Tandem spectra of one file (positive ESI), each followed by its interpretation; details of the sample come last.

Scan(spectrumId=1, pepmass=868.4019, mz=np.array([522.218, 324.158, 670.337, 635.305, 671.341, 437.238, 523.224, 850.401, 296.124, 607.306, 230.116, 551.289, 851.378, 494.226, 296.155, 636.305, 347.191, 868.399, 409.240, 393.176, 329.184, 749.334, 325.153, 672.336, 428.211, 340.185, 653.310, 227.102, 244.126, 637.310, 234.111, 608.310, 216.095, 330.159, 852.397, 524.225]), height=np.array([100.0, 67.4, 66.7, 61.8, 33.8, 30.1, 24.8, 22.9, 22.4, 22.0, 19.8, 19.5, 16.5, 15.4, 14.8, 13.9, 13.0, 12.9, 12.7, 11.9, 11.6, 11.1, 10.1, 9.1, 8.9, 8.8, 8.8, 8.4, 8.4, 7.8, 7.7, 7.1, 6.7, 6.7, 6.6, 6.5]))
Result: Precursor loses NH3 to 851.378. Fragment formulas: 851.378 C37H55N8O15+, 850.401 C37H56N9O14+. Best ion formula, uncertain: C37H58N9O15+. RT = 3.0 min

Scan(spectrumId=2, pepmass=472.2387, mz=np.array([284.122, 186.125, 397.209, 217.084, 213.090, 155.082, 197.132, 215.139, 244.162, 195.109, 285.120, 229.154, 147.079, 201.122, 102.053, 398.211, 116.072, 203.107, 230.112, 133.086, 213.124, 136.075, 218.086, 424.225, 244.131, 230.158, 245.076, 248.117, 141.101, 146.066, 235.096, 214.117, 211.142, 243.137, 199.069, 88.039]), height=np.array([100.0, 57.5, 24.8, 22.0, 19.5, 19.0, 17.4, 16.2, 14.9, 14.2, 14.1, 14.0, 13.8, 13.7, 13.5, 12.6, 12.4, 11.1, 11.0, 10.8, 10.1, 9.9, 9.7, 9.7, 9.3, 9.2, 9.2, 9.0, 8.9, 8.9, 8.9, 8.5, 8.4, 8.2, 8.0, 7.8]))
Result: Precursor loses C2H5NO2 to 397.209. Fragments with one fitting formula: 116.072 C5H10NO2+, 88.039 C3H6NO2+. No confident formula. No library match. RT = 3.0 min

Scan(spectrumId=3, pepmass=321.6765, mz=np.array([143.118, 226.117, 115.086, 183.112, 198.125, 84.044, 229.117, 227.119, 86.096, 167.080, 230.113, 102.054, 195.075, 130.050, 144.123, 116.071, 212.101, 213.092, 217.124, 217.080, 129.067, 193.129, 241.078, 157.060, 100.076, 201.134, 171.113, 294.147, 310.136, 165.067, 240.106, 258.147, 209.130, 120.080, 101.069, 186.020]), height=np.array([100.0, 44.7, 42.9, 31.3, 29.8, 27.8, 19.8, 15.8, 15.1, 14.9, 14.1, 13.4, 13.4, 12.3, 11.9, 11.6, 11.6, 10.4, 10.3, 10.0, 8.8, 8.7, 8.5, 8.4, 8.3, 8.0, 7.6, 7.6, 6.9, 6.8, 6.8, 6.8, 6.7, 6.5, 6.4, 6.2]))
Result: Fragments with one fitting formula: 116.071 C5H10NO2+, 115.086 C5H11N2O+, 102.054 C4H8NO2+, 101.069 C4H9N2O+, 86.096 C5H12N+. Often a marker: 86.096 (leucine or isoleucine immonium); isomers are possible. No confident formula. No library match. RT = 3.0 min

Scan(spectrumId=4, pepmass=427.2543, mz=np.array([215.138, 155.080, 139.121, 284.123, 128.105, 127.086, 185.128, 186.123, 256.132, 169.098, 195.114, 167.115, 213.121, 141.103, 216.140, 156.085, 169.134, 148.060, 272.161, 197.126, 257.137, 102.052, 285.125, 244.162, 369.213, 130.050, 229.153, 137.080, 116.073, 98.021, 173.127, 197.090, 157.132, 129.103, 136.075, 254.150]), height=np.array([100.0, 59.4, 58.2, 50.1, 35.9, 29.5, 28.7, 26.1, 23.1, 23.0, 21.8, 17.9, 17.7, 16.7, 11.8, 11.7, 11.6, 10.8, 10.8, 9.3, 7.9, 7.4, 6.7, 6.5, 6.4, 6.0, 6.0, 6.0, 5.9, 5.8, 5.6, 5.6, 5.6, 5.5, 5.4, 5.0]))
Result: Ion C20H35N4O6+, likely [M+H]+ of C20H34N4O6; structure open. This scan alone may not settle the call. RT = 3.0 min

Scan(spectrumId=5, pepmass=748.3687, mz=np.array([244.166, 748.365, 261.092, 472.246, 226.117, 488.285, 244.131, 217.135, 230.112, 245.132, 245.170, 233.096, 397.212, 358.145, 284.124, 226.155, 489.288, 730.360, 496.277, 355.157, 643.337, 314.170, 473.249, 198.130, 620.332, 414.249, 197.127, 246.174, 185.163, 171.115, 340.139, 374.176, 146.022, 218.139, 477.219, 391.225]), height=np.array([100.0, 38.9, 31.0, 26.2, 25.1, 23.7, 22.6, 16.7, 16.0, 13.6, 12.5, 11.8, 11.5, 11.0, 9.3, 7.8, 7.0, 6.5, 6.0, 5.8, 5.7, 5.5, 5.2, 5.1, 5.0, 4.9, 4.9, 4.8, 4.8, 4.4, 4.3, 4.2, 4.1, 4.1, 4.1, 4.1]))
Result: Assigned ions: 244.166 C11H22N3O3+, 226.155 C11H20N3O2+. Likely CSCCC(NC(=O)C(N)CCC(=O)O)C(=O)N1CCCC1C(=O)NC(Cc1ccccc1)C(=O)N1CCCC1C(=O)NC(CCCCN)C(=O)O or a close isomer (C35H53N7O9S, [M+H]+). Likely class: Polypeptides. RT = 3.0 min.
Chance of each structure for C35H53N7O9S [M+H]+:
- CSCCC(NC(=O)C(N)CCC(=O)O)C(=O)N1CCCC1C(=O)NC(Cc1ccccc1)C(=O)N1CCCC1C(=O)NC(CCCCN)C(=O)O: 0.74
- none of these: 0.26

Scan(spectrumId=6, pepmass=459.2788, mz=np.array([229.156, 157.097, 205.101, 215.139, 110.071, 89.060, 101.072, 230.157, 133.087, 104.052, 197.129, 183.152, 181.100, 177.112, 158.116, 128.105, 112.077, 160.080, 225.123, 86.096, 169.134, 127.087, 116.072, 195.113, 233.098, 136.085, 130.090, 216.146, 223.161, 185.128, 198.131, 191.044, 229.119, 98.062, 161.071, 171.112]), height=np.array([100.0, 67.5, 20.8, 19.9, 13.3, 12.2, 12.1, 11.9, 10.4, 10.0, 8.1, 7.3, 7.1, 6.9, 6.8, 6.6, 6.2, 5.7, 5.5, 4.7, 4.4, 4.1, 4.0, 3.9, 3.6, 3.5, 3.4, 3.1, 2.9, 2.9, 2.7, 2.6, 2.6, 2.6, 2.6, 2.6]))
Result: Best ion formula, uncertain: C20H43O11+. This scan alone may not settle the call. Much of the strong signal is not assigned to this ion. RT = 3.1 min

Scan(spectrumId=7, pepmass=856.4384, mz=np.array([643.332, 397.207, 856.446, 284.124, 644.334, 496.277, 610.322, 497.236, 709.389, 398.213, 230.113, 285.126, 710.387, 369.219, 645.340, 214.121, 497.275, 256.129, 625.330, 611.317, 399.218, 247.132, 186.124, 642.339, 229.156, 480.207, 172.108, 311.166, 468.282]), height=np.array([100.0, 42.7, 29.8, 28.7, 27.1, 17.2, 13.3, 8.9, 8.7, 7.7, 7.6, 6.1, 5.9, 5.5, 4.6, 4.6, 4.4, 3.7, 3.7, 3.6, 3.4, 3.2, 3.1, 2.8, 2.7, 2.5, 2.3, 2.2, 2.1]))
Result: Ion C37H62N9O14+, likely [M+H]+ of C37H61N9O14; structure open. RT = 3.1 min.
Chance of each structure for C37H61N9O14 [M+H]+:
- CCC(C)C(NC(=O)C(CCC(=O)O)NC(=O)CNC(=O)C1CCCN1C(=O)C(NC(=O)C(N)CC(N)=O)C(C)C)C(=O)NC(C(=O)NC(CCC(=O)O)C(=O)O)C(C)C (in silico): 0.07
- CC(C)CC(NC(=O)C(CCC(=O)O)NC(=O)CNC(=O)C1CCCN1C(=O)C(NC(=O)C(N)CC(N)=O)C(C)C)C(=O)NC(C(=O)NC(CCC(=O)O)C(=O)O)C(C)C (in silico): 0.04
- none of these: 0.89

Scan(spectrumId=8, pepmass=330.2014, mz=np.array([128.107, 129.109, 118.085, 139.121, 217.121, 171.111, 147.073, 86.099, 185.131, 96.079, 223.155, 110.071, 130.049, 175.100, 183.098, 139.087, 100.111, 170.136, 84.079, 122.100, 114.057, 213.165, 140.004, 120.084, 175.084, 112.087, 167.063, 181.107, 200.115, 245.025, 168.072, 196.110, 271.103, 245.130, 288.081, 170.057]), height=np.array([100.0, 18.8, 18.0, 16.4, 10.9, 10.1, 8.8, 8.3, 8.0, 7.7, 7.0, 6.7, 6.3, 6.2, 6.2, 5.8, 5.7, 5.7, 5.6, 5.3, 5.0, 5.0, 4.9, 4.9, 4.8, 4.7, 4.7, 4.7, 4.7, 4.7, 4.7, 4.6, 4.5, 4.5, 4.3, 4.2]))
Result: Best ion formula, uncertain: C15H28N3O5+. This scan alone may not settle the call. RT = 3.1 min

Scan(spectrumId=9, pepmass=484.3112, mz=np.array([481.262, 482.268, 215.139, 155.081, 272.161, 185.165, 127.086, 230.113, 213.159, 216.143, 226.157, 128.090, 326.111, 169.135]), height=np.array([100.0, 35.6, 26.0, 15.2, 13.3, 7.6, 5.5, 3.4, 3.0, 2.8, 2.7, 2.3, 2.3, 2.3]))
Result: Ion C23H42N5O6+, likely [M+H]+ of C23H41N5O6; structure open. Much of the strong signal is not assigned to this ion. RT = 3.1 min

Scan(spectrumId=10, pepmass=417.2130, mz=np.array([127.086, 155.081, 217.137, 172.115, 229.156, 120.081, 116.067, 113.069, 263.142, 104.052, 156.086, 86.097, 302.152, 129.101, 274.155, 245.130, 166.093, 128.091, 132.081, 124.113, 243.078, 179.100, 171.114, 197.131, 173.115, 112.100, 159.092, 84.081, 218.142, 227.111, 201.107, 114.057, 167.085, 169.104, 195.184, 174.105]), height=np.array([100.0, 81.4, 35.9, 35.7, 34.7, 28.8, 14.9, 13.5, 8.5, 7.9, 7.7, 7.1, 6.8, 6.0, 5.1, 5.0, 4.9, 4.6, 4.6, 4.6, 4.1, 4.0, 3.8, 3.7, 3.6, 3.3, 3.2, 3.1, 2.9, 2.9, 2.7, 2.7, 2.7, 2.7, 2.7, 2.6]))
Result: Ion C21H29N4O5+, likely [M+H]+ of C21H28N4O5; structure open. This scan alone may not settle the call. RT = 3.1 min.
Chance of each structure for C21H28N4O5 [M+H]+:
- NCC(=O)N1CCCC1C(=O)NC(Cc1ccccc1)C(=O)N1CCCC1C(=O)O (in silico): 0.15
- none of these: 0.85

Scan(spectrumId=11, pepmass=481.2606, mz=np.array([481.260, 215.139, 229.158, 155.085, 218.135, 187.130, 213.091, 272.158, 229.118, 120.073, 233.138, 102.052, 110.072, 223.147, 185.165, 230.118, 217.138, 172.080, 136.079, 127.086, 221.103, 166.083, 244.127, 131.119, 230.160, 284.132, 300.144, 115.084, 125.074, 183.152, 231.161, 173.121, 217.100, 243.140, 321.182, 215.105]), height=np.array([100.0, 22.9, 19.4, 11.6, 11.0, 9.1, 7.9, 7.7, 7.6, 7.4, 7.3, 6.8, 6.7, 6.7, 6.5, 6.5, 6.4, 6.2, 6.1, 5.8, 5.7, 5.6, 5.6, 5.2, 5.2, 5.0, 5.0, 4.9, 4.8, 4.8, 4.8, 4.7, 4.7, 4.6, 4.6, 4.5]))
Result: [M+Na]+ of C20H42O11; best candidate, uncertain: decaethylene glycol, OCCOCCOCCOCCOCCOCCOCCOCCOCCOCCO. Another ion of the same compound would help confirm this. RT = 3.1 min

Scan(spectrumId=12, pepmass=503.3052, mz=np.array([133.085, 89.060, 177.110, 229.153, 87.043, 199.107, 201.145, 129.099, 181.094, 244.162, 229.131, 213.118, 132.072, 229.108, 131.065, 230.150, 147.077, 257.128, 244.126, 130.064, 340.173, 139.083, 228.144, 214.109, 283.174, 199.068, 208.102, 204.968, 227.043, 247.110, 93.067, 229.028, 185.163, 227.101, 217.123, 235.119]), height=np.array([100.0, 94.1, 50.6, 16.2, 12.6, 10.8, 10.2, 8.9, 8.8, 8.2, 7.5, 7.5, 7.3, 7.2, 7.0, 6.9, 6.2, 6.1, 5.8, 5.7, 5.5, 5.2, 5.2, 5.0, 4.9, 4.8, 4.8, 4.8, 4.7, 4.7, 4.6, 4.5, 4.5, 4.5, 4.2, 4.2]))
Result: Peaks explained: 133.085 C6H13O3+, 89.060 C4H9O2+, 87.043 C4H7O2+. Likely undecaethylene glycol, OCCOCCOCCOCCOCCOCCOCCOCCOCCOCCOCCO (C22H46O12, [M+H]+). Likely class: Organooxygen compounds. RT = 3.1 min.
Chance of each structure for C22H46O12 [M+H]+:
- undecaethylene glycol, OCCOCCOCCOCCOCCOCCOCCOCCOCCOCCOCCO: 0.85
- none of these: 0.15

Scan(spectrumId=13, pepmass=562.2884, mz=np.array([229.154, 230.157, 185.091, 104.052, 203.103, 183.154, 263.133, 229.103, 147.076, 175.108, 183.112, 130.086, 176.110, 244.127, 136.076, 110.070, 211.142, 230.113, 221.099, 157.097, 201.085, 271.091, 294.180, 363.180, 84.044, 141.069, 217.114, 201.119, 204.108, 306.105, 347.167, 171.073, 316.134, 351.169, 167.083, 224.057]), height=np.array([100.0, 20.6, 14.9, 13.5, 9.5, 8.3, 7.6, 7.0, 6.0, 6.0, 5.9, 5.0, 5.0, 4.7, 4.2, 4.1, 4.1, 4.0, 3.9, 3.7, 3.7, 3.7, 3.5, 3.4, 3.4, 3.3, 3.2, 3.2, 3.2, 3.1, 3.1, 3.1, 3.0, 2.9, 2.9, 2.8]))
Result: Main product ions: 229.154 C11H21N2O3+, 203.103 C8H15N2O4+, 185.091 C8H13N2O3+, 104.052 C4H10NS+. Ion C24H44N5O8S+, likely [M+H]+ of C24H43N5O8S; structure open. RT = 3.2 min

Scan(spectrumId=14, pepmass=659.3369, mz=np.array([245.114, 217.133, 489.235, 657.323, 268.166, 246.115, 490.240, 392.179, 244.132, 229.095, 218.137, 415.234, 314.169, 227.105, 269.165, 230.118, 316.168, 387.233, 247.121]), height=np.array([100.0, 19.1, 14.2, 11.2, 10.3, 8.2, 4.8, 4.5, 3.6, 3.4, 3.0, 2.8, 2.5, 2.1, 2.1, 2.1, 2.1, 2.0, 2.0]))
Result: Likely CC(NC(=O)C(N)C(C)C)C(=O)N1CCCC1C(=O)NC(Cc1ccccc1)C(=O)N1CCCC1C(=O)NC(CCC(=O)O)C(=O)O or a close isomer (C32H46N6O9, [M+H]+). Likely class: Carboxylic acids and derivatives. RT = 3.2 min.
Chance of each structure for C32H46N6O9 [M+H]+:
- CC(NC(=O)C(N)C(C)C)C(=O)N1CCCC1C(=O)NC(Cc1ccccc1)C(=O)N1CCCC1C(=O)NC(CCC(=O)O)C(=O)O: 0.79
- none of these: 0.21

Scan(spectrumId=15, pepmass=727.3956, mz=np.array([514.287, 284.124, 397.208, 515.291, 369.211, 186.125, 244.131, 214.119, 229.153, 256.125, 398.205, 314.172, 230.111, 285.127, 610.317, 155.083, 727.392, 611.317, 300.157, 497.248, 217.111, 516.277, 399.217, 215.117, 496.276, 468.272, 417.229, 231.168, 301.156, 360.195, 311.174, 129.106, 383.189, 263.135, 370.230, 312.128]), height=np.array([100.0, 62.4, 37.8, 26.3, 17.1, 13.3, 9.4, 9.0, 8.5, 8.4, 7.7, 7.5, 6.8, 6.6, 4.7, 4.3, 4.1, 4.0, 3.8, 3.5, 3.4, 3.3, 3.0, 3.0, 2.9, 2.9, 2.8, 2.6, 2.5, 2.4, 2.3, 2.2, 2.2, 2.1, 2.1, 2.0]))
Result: Best ion formula, uncertain: C32H55N8O11+. RT = 3.2 min

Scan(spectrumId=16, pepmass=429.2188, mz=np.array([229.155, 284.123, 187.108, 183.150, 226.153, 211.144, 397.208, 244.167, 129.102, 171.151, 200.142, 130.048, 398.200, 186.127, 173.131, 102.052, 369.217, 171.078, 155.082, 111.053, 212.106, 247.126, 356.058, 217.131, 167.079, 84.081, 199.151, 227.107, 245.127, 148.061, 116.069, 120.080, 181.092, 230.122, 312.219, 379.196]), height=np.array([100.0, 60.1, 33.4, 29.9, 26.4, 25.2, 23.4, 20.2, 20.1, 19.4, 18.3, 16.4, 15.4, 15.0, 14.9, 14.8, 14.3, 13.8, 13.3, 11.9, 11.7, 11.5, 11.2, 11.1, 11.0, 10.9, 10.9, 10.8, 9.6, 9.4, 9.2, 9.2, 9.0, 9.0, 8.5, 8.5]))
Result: Fragments with one fitting formula: 116.069 C5H10NO2+, 84.081 C5H10N+. No confident formula. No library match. RT = 3.2 min

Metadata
Mass spectrometer: maXis
Setting: bioreactor
Treatment: Leucochoic acid
Time: 12 h
Study: Bile Acid Bioreactor Samples
Tags: Bile Acids
